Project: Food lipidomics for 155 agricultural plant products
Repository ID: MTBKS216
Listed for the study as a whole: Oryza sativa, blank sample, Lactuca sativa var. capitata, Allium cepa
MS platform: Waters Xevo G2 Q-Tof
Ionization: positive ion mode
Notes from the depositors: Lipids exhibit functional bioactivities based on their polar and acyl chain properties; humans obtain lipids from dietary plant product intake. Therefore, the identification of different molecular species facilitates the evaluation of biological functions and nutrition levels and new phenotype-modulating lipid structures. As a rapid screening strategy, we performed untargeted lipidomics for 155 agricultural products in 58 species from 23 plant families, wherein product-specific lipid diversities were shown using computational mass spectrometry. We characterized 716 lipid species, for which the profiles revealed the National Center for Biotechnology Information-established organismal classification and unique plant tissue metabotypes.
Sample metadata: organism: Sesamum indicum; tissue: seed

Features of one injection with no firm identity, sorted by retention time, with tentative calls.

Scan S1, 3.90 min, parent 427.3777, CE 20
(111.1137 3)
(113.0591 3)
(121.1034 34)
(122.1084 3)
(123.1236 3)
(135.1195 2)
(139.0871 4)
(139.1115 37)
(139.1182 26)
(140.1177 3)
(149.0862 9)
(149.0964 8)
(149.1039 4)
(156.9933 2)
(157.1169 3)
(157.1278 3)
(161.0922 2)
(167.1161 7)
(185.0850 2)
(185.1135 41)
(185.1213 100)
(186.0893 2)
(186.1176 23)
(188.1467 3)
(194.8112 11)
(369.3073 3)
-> Composition C26H51O4+; not identified further. Another ion of the same compound would help confirm this. Some main peaks are unassigned, so the spectrum may be mixed.

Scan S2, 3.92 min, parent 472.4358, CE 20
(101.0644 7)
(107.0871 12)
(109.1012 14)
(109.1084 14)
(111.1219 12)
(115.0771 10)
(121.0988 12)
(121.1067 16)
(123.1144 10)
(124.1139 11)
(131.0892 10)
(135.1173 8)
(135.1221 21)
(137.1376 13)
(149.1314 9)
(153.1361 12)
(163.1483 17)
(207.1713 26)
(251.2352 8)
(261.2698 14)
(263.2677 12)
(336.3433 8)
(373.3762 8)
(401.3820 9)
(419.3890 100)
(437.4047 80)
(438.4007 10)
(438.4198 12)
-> Ion formula probably C28H58NO4+.

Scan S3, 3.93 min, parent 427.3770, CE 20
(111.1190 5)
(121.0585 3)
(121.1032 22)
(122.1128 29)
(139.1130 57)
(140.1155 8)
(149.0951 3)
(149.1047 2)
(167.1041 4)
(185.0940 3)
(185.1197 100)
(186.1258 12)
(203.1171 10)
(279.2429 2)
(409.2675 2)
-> Composition C26H51O4+; not identified further. Another ion of the same compound would help confirm this. Some main peaks are unassigned, so the spectrum may be mixed.

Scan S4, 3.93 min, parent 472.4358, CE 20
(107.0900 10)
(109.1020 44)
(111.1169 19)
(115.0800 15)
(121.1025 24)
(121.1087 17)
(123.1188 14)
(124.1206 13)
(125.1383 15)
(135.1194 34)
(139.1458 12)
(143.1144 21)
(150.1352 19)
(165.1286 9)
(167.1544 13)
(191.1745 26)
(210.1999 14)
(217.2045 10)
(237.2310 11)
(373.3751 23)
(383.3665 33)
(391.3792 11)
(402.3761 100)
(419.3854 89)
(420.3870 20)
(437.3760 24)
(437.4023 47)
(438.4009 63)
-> By mass alone: 167.1544 C10H19N2+, 165.1286 C11H17O+, 121.1025 C9H13+, 111.1169 C8H15+, 109.1020 C8H13+.

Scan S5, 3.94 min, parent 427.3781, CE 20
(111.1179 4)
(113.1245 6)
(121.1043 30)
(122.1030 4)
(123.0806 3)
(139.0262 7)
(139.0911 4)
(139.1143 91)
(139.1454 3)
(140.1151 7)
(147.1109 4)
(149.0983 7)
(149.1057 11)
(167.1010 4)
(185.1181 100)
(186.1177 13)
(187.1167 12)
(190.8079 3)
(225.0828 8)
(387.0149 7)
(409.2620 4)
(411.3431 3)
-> Composition C26H51O4+; not identified further. Another ion of the same compound would help confirm this. Some main peaks are unassigned, so the spectrum may be mixed.

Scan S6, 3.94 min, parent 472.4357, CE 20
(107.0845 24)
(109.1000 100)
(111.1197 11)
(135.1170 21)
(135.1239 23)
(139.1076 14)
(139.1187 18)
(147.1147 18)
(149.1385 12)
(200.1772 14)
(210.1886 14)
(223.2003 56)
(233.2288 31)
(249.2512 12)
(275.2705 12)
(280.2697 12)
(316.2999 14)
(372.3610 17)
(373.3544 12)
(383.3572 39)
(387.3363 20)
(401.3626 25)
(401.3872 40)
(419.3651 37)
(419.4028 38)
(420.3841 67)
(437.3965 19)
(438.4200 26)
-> Ion formula probably C28H58NO4+.

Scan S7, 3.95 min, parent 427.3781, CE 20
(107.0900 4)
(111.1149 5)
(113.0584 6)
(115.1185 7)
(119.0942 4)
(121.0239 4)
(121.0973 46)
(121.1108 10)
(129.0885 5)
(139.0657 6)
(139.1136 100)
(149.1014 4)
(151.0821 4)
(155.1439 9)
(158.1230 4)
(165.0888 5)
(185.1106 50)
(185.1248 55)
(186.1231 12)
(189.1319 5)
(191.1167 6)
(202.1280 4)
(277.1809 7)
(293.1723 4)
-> Ion formula probably C26H51O4+. This scan alone may not settle the call. Some main peaks are unassigned, so the spectrum may be mixed.

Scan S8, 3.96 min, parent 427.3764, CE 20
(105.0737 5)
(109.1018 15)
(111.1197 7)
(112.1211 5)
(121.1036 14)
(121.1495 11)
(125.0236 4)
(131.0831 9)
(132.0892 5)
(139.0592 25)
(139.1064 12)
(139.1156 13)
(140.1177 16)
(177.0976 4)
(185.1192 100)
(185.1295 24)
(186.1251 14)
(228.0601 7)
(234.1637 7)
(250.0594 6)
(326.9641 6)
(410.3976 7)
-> Ion formula probably C26H51O4+. Some main peaks are unassigned, so the spectrum may be mixed.

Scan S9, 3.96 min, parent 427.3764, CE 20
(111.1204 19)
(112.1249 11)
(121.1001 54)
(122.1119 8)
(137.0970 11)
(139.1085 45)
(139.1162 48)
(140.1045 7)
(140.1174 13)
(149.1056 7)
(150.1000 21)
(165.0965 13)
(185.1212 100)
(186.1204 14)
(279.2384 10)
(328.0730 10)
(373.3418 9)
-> Ion formula probably C26H51O4+. Another ion of the same compound would help confirm this. Some main peaks are unassigned, so the spectrum may be mixed.

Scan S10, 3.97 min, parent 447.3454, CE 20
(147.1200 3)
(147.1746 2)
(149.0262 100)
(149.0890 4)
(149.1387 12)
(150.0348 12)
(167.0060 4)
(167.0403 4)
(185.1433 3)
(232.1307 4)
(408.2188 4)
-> Ion formula probably C28H47O4+. Some main peaks are unassigned, so the spectrum may be mixed.

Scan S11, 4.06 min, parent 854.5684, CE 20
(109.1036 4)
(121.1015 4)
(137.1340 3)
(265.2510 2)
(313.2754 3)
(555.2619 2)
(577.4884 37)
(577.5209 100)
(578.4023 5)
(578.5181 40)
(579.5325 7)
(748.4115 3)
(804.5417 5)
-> Ion formula probably C43H85NO13P+. Class: Glycerophospholipids. Confidence 0.87.
Fragment ions: 579.5325 C37H71O4+ | 577.5209 C37H69O4+

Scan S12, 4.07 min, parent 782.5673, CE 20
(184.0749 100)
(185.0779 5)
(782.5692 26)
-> Ion C44H81NO8P+, likely [M+H]+ of C44H80NO8P; structure open. Class: Glycerophospholipids. Confidence 0.82.

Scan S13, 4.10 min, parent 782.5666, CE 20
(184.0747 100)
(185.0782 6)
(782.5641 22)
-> Ion C44H81NO8P+, likely [M+H]+ of C44H80NO8P; structure open. Class: Glycerophospholipids. Confidence 0.82.

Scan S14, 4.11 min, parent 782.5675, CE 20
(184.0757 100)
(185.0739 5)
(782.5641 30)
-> Ion C44H81NO8P+, likely [M+H]+ of C44H80NO8P; structure open. Class: Glycerophospholipids. Confidence 0.82.
Fragment ions: 782.5641 C44H81NO8P+ (precursor) | 184.0757 C12H10NO+

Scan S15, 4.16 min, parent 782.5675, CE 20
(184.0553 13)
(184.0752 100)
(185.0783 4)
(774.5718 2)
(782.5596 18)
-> Ion C44H81NO8P+, likely [M+H]+ of C44H80NO8P; structure open. Class: Glycerophospholipids. Confidence 0.91.
Fragment ions: 184.0752 C12H10NO+
